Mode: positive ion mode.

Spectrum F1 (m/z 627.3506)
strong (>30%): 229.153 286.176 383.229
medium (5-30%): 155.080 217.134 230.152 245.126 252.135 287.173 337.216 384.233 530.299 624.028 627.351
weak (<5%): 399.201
[M+H]+ of C32H46N6O7; a weak lead is Isoleucine, L-prolyl-phenylalanyl-prolylglycyl-prolyl-, CCC(C)C(NC(=O)C1CCCN1C(=O)CNC(=O)C1CCCN1C(=O)C(Cc1ccccc1)NC(=O)C1CCCN1)C(=O)O or something close to it. tR 270 s.
Peaks: 217.134 C13H17N2O+; 229.153 C11H21N2O3+; 230.152 C15H20NO+; 286.176 C13H24N3O4+; 287.173 C17H23N2O2+; 399.201 C21H27N4O4+; 627.351 C32H47N6O7+ precursor
Ranked candidates for C32H46N6O7 [M+H]+: Isoleucine, L-prolyl-phenylalanyl-prolylglycyl-prolyl-, CCC(C)C(NC(=O)C1CCCN1C(=O)CNC(=O)C1CCCN1C(=O)C(Cc1ccccc1)NC(=O)C1CCCN1)C(=O)O 70%; CC(C)CC(NC(=O)C1CCCN1C(=O)CNC(=O)C1CCCN1C(=O)C(Cc1ccccc1)NC(=O)C1CCCN1)C(=O)O (in silico) 3%; none of these 27%

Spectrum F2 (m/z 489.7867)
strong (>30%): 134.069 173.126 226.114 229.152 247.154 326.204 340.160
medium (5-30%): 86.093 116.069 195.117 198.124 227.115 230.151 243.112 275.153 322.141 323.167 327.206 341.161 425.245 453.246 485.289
Formula: undetermined. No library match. tR 270 s.

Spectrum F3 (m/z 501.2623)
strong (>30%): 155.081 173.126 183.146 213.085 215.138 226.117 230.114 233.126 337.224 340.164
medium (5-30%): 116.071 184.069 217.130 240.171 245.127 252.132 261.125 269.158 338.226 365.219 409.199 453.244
Best ion formula, uncertain: C21H37N6O8+. This spectrum alone may not be enough to confirm it. tR 271 s.
Peaks: 116.071 C5H10NO2+; 155.081 C7H11N2O2+; 213.085 C9H13N2O4+; 215.138 C10H19N2O3+; 217.130 C8H17N4O3+; 226.117 C10H16N3O3+; 230.114 C9H16N3O4+; 245.127 C14H17N2O2+; 340.164 C19H22N3O3+; 453.244 C20H33N6O6+ (loss of CH4O2)

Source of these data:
Sample origin: Staphylococcus aureus
MS platform: impact
Study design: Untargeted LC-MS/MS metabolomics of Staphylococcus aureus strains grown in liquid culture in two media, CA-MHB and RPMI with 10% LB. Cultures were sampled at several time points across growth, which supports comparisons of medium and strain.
Sample metadata: time: 5.25 h; medium: RPMI + 10% LB; strain: D712; method: positive polarity, MS2
Data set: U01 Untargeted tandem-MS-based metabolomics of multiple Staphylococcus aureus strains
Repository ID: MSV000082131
